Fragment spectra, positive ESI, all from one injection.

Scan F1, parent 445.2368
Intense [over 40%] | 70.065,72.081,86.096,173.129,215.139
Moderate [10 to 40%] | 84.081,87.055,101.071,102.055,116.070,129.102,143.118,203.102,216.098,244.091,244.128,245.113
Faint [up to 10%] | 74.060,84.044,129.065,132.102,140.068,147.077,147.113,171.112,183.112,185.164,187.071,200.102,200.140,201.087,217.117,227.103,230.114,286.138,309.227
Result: By mass alone: 143.118 C7H15N2O+, 129.065 C5H9N2O2+, 116.070 C5H10NO2+, 102.055 C4H8NO2+, 101.071 C4H9N2O+, 87.055 C3H7N2O+, 86.096 C5H12N+, 84.081 C5H10N+, 84.044 C4H6NO+, 74.060 C3H8NO+, 72.081 C4H10N+, 70.065 C4H8N+. Candidate ion formulas, none certain: C21H37N2O6S+ (100% of fragment height). RT 0.8 min.

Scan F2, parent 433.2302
Intense [over 40%] | 70.065 [C4H8N+],72.081 [C4H10N+],86.096 [C5H12N+],101.071 [C4H9N2O+],187.107 [C8H15N2O3+]
Moderate [10 to 40%] | 74.060 [C3H8NO+],84.044 [C4H6NO+],87.055 [C3H7N2O+],102.055 [C4H8NO2+],110.071 [C5H8N3+],129.103 [C6H13N2O+],157.134 [C8H17N2O+],185.128 [C9H17N2O2+],201.124 [C9H17N2O3+],219.134 [C9H19N2O4+],223.155 [C11H19N4O+],231.098 [C9H15N2O5+],247.112
Faint [up to 10%] | 56.050 [C3H6N+],60.045 [C2H6NO+],84.081 [C5H10N+],120.065 [C4H10NO3+],132.102 [C6H14NO2+],140.068,147.077 [C5H11N2O3+],159.076 [C6H11N2O3+],169.062 [C7H9N2O3+],170.046 [C7H8NO4+],173.091 [C7H13N2O3+],175.072 [C6H11N2O4+],203.102 [C8H15N2O4+],215.103 [C9H15N2O4+],215.141,236.871,242.150 [C11H20N3O3+],243.134 [C11H19N2O4+]
Result: Best ion formula, uncertain: C18H33N4O8+. This scan alone may not settle the call. RT 0.8 min.

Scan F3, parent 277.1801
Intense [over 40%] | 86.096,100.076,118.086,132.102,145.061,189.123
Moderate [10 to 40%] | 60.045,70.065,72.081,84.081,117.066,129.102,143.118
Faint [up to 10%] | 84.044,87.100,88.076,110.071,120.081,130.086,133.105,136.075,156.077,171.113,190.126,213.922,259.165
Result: By mass alone: 86.096 C5H12N+, 84.081 C5H10N+, 72.081 C4H10N+, 70.065 C4H8N+, 60.045 C2H6NO+. RT 0.9 min.

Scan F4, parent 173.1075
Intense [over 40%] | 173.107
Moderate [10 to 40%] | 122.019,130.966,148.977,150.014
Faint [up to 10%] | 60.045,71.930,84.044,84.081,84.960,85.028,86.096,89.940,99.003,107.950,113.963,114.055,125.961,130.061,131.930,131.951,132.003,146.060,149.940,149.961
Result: No confident match or formula. RT 0.9 min.

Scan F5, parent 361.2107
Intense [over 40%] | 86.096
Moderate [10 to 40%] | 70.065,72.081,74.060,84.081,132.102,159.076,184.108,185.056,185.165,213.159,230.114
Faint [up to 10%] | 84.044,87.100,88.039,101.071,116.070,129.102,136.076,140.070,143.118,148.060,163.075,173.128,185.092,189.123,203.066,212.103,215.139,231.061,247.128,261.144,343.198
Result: Candidate ion formulas, none certain: C20H29N2O4+ (84% of fragment height). The first would be C20H28N2O4 as [M+H]+. Under C20H29N2O4+: fragments: 215.139 C10H19N2O3+, 213.159 C11H21N2O2+, 189.123 C8H17N2O3+, 185.165 C10H21N2O+, 185.092 C8H13N2O3+, 185.056 C7H9N2O4+, 173.128 C8H17N2O2+, 163.075 C10H11O2+, 159.076 C6H11N2O3+, 148.060 C5H10NO4+, 143.118 C7H15N2O+, 140.070 C7H10NO2+, 136.076 C8H10NO+, 132.102 C6H14NO2+, 129.102 C6H13N2O+, 116.070 C5H10NO2+, 101.071 C4H9N2O+, 88.039 C3H6NO2+, 86.096 C5H12N+, 84.081 C5H10N+, 84.044 C4H6NO+, 74.060 C3H8NO+, 72.081 C4H10N+, 70.065 C4H8N+. RT 0.9 min.

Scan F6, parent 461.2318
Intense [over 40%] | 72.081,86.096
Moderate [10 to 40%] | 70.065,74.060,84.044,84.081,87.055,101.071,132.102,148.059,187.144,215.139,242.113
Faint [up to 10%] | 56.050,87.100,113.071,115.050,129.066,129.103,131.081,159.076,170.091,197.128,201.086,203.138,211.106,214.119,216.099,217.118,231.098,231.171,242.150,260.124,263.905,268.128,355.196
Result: By mass alone: 159.076 C6H11N2O3+, 131.081 C5H11N2O2+, 129.103 C6H13N2O+, 129.066 C5H9N2O2+, 113.071 C5H9N2O+, 101.071 C4H9N2O+, 87.055 C3H7N2O+, 86.096 C5H12N+, 84.081 C5H10N+, 84.044 C4H6NO+, 74.060 C3H8NO+, 72.081 C4H10N+, 70.065 C4H8N+. RT 0.9 min.

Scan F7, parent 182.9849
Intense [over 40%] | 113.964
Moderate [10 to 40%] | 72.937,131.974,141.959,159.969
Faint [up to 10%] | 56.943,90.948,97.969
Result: Reads as inorganic or metal-containing ion. RT 0.9 min.

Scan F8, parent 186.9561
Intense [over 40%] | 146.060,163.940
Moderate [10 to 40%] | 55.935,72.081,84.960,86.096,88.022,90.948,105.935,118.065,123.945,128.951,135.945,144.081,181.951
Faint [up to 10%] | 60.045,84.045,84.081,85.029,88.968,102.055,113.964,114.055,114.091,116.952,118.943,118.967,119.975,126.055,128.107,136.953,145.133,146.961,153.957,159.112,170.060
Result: Probably not a sample metabolite as such: iron adduct ion, FeC4H5NO4+. RT 0.9 min.

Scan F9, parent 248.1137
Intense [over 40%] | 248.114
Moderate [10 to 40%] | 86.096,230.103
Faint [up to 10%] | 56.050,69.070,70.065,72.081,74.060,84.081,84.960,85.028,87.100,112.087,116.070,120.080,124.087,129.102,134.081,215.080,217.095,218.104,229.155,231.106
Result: Best ion formula, uncertain: C11H14N5O2+. This scan alone may not settle the call. RT 0.9 min.

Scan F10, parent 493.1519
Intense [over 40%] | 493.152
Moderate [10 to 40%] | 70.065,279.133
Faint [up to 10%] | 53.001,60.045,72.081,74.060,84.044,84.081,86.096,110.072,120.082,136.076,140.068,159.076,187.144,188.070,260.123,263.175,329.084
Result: By mass alone: 159.076 C6H11N2O3+, 86.096 C5H12N+, 84.081 C5H10N+, 84.044 C4H6NO+, 74.060 C3H8NO+, 72.081 C4H10N+, 70.065 C4H8N+, 60.045 C2H6NO+. RT 0.9 min.

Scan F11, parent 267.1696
Intense [over 40%] | 72.081 [C4H10N+],137.060 [C8H9O2+],250.143 [C14H20NO3+],267.170 [C14H23N2O3+ precursor]
Moderate [10 to 40%] | 179.070 [C10H11O3+],251.147
Faint [up to 10%] | 73.084,89.107,138.063
Result: [M+H]+ of C14H22N2O3, probably COc1cc(CCC(=O)NCCCCN)ccc1O. RT 0.9 min.
Chance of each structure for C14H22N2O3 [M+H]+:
COc1cc(CCC(=O)NCCCCN)ccc1O: 76%
other: 24%

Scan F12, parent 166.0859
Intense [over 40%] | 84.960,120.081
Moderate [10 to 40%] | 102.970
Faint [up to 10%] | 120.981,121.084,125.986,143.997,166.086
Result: The ion is C9H12NO2+. This scan alone may not settle the call. Some main peaks are unassigned, so the spectrum may be mixed. RT 0.9 min.

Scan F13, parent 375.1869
Intense [over 40%] | 84.044 [C4H6NO+],86.096 [C5H12N+],87.055 [C3H7N2O+],102.055 [C4H8NO2+],132.102 [C6H14NO2+],181.061 [C8H9N2O3+],199.071 [C8H11N2O4+],216.098 [C8H14N3O4+],226.082 [C9H12N3O4+],244.092 [C9H14N3O5+]
Moderate [10 to 40%] | 70.029 [C3H4NO+],70.065 [C4H8N+],72.081 [C4H10N+],88.039 [C3H6NO2+],115.050 [C4H7N2O2+],129.066 [C5H9N2O2+],157.061 [C6H9N2O3+],169.061 [C7H9N2O3+],171.076 [C7H11N2O3+],185.055 [C7H9N2O4+],197.128 [C10H17N2O2+],198.087 [C8H12N3O3+],209.055,217.082 [C8H13N2O5+],243.133 [C11H19N2O4+],245.074,277.118 [C14H17N2O4+],281.111,294.144 [C14H20N3O4+],341.134
Faint [up to 10%] | 84.081 [C5H10N+],129.102 [C6H13N2O+],191.102 [C7H15N2O4+],217.101,245.097,357.175 [C15H25N4O6+]
Result: [M+H]+ of C15H26N4O7; a weak lead is Asn-Glu-Ile, CCC(C)C(NC(=O)C(CCC(=O)O)NC(=O)C(N)CC(N)=O)C(=O)O or something close to it. Class: Polypeptides. RT 1.0 min.
Chance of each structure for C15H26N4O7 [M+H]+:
Asn-Glu-Ile, CCC(C)C(NC(=O)C(CCC(=O)O)NC(=O)C(N)CC(N)=O)C(=O)O: 34%
Asn-Glu-Leu, CC(C)CC(NC(=O)C(CCC(=O)O)NC(=O)C(N)CC(N)=O)C(=O)O: 3%
other: 63%

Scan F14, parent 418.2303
Intense [over 40%] | 86.096 [C5H12N+]
Moderate [10 to 40%] | 60.045 [C2H6NO+],70.065 [C4H8N+],72.081 [C4H10N+],74.060 [C3H8NO+],84.044 [C4H6NO+],87.055 [C3H7N2O+],116.070 [C5H10NO2+],132.102 [C6H14NO2+],143.118 [C7H15N2O+],159.077 [C6H11N2O3+],173.129 [C8H17N2O2+],200.139 [C9H18N3O2+],201.123 [C9H17N2O3+],215.140 [C10H19N2O3+],216.098 [C8H14N3O4+]
Faint [up to 10%] | 71.086 [C5H11+],102.055 [C4H8NO2+],112.087 [C5H10N3+],129.102 [C6H13N2O+],141.102 [C7H13N2O+],171.113 [C8H15N2O2+],183.112 [C9H15N2O2+],185.165 [C10H21N2O+],189.088 [C7H13N2O4+],201.087 [C8H13N2O4+],202.082 [C7H12N3O4+],203.140 [C9H19N2O3+],217.083 [C8H13N2O5+],217.118 [C9H17N2O4+],228.133 [C10H18N3O3+],231.096 [C9H15N2O5+],233.149 [C10H21N2O4+],287.134 [C11H19N4O5+],288.118 [C11H18N3O6+],301.186 [C13H25N4O4+]
Result: Likely formula C17H31N5O7 ([M+H]+, ion C17H32N5O7+). RT 1.0 min.

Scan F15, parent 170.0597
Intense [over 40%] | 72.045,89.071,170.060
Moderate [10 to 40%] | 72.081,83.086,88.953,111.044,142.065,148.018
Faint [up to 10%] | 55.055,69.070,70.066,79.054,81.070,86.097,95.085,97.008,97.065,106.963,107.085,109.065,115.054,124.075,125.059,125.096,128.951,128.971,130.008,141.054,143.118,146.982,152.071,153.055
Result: Best ion formula, uncertain: C11H8NO+. Possibly formed in the source. Some main peaks are unassigned, so the spectrum may be mixed. RT 1.0 min.

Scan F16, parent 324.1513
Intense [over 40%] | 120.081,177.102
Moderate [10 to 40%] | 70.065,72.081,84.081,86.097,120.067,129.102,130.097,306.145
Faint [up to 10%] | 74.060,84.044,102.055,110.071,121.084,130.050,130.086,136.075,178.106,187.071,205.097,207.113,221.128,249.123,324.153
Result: By mass alone: 130.086 C6H12NO2+, 120.081 C8H10N+, 110.071 C5H8N3+, 102.055 C4H8NO2+, 86.097 C5H12N+, 84.081 C5H10N+, 84.044 C4H6NO+, 74.060 C3H8NO+, 72.081 C4H10N+, 70.065 C4H8N+. Candidate ion formulas, none certain: C10H22N5O7+ (80% of fragment height). RT 1.0 min.

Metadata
Organism: Mus musculus
Mass spectrometer: Q Exactive
Preparation in this study: Fecal extracts; Kinetex C18 UHPLC, 9 min gradient water/acetonitrile with 0.1% formic acid; Q Exactive positive mode data-dependent MS/MS, MS1 150-1500 m/z.
Method: C18 UHPLC, Q Exactive, positive mode
Strain: C57BL/6N
Material: feces
Study: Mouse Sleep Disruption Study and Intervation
Tags: Sleep Disruption
Accession: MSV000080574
